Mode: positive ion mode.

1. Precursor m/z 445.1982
mass=165.055, height=4
mass=192.065, height=3
mass=192.102, height=6 (C11H14NO2+)
mass=194.081, height=2
mass=218.081, height=22 (C12H12NO3+)
mass=220.097, height=11 (C12H14NO3+)
mass=327.133, height=26 (C18H19N2O4+)
mass=353.149, height=22 (C20H21N2O4+ (C3H8O3 lost))
mass=371.160, height=53 (C20H23N2O5+ (C3H6O2 lost))
mass=385.175, height=4
mass=395.160, height=15 (C22H23N2O5+ (CH6O2 lost))
mass=413.170, height=100 (C22H25N2O6+ (CH4O lost))
mass=427.186, height=10 (C23H27N2O6+ (H2O lost))
mass=431.181, height=25 (C22H27N2O7+ (CH2 lost))
mass=445.197, height=21 (C23H29N2O7+ (precursor))
Annotation: Ion C23H29N2O7+, likely [M+H]+ of C23H28N2O7; structure open. Class: Indoles and derivatives. Confidence 0.86. RT = 343 s

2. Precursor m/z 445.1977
mass=165.054, height=4 (C9H9O3+)
mass=192.066, height=3
mass=192.102, height=7 (C11H14NO2+)
mass=194.081, height=2
mass=218.081, height=21 (C12H12NO3+)
mass=220.096, height=10 (C12H14NO3+)
mass=325.154, height=2
mass=327.133, height=26 (C18H19N2O4+)
mass=353.149, height=19 (C20H21N2O4+ (C3H8O3 lost))
mass=371.160, height=55 (C20H23N2O5+ (C3H6O2 lost))
mass=385.174, height=3
mass=395.160, height=15 (C22H23N2O5+ (CH6O2 lost))
mass=413.170, height=100 (C22H25N2O6+ (CH4O lost))
mass=427.185, height=10 (C23H27N2O6+ (H2O lost))
mass=431.181, height=24 (C22H27N2O7+ (CH2 lost))
mass=445.196, height=21 (C23H29N2O7+ (precursor))
Annotation: Ion C23H29N2O7+, likely [M+H]+ of C23H28N2O7; structure open. Class: Indoles and derivatives. Confidence 0.86. RT = 345 s

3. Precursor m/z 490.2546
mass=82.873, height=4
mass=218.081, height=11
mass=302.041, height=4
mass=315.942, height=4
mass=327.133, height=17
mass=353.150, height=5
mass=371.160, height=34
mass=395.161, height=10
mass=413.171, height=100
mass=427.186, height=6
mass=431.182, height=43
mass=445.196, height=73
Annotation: Losses from the precursor: C2H7N to 445.196, C3H9N to 431.182. Ranked ion formulas (unconfirmed): C25H36N3O7+, score 0.25. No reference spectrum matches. RT = 345 s

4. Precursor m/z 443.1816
mass=67.982, height=2
mass=108.081, height=4
mass=125.076, height=2
mass=137.060, height=2
mass=141.027, height=2
mass=153.055, height=6 (C8H9O3+)
mass=160.076, height=2
mass=178.086, height=6 (C10H12NO2+)
mass=198.109, height=2
mass=206.080, height=17 (C11H12NO3+)
mass=218.081, height=95 (C12H12NO3+)
mass=220.096, height=2
mass=238.108, height=8 (C12H16NO4+)
mass=243.740, height=3
mass=261.086, height=5 (C13H13N2O4+)
mass=275.102, height=5 (C14H15N2O4+)
mass=277.134, height=3
mass=313.116, height=3
mass=341.149, height=8 (C19H21N2O4+)
mass=383.159, height=7 (C21H23N2O5+ (C2H4O2 lost))
mass=393.145, height=6 (C22H21N2O5+ (CH6O2 lost))
mass=411.155, height=100 (C22H23N2O6+ (CH4O lost))
mass=443.186, height=18 (C23H27N2O7+ (precursor))
Annotation: Ion C23H27N2O7+, likely [M+H]+ of C23H26N2O7; structure open. Confidence 0.85. RT = 345 s

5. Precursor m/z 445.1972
mass=112.861, height=2
mass=168.178, height=3
mass=192.066, height=3
mass=192.102, height=6 (C11H14NO2+)
mass=202.087, height=3
mass=212.092, height=4
mass=218.081, height=20 (C12H12NO3+)
mass=220.096, height=9 (C12H14NO3+)
mass=327.134, height=23 (C18H19N2O4+)
mass=343.163, height=3
mass=348.349, height=2
mass=353.149, height=13 (C20H21N2O4+ (C3H8O3 lost))
mass=354.231, height=2
mass=371.160, height=49 (C20H23N2O5+ (C3H6O2 lost))
mass=385.175, height=3
mass=395.160, height=10 (C22H23N2O5+ (CH6O2 lost))
mass=413.170, height=100 (C22H25N2O6+ (CH4O lost))
mass=427.187, height=10 (C23H27N2O6+ (H2O lost))
mass=431.182, height=20 (C22H27N2O7+ (CH2 lost))
mass=445.199, height=20 (C23H29N2O7+ (precursor))
Annotation: Ion C23H29N2O7+, likely [M+H]+ of C23H28N2O7; structure open. Confidence 0.86. RT = 346 s

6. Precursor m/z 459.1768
mass=192.066, height=3
mass=192.101, height=10 (C11H14NO2+)
mass=218.081, height=5 (C12H12NO3+)
mass=220.061, height=2
mass=220.095, height=8
mass=249.123, height=7 (C13H17N2O3+)
mass=358.812, height=2
mass=381.144, height=3
mass=399.155, height=3
mass=409.139, height=100 (C22H21N2O6+ (CH6O2 lost))
mass=427.150, height=38 (C22H23N2O7+ (CH4O lost))
mass=441.164, height=7 (C23H25N2O7+ (H2O lost))
mass=459.172, height=15 (C23H27N2O8+ (precursor))
Annotation: Ion C23H27N2O8+, likely [M+H]+ of C23H26N2O8; structure open. Confidence 0.83. RT = 346 s

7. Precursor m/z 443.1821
mass=108.081, height=2
mass=137.060, height=3
mass=160.076, height=3
mass=204.101, height=4
mass=206.081, height=7 (C11H12NO3+)
mass=218.081, height=22 (C12H12NO3+)
mass=275.103, height=2
mass=341.150, height=5 (C19H21N2O4+)
mass=383.159, height=2
mass=393.145, height=4
mass=411.155, height=100 (C22H23N2O6+ (CH4O lost))
mass=443.183, height=24 (C23H27N2O7+ (precursor))
Annotation: Ion C23H27N2O7+, likely [M+H]+ of C23H26N2O7; structure open. Confidence 0.86. RT = 347 s

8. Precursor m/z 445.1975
mass=68.093, height=6
mass=82.005, height=6
mass=120.027, height=6
mass=218.081, height=19 (C12H12NO3+)
mass=220.097, height=16 (C12H14NO3+)
mass=327.133, height=24 (C18H19N2O4+)
mass=337.058, height=9
mass=337.092, height=14
mass=353.150, height=16 (C20H21N2O4+ (C3H8O3 lost))
mass=371.160, height=44 (C20H23N2O5+ (C3H6O2 lost))
mass=395.158, height=17
mass=413.170, height=100 (C22H25N2O6+ (CH4O lost))
mass=427.186, height=8 (C23H27N2O6+ (H2O lost))
mass=431.179, height=33
mass=445.197, height=47 (C23H29N2O7+ (precursor))
Annotation: Ion C23H29N2O7+, likely [M+H]+ of C23H28N2O7; structure open. Class: Indoles and derivatives. Confidence 0.86. RT = 347 s

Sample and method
Source: Ochrosia elliptica
Acquired on: Orbitrap Fusion
Material: stem
Setting: botanical garden, adult live plants
Project: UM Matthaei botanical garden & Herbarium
Keywords: Plant peptides
Repository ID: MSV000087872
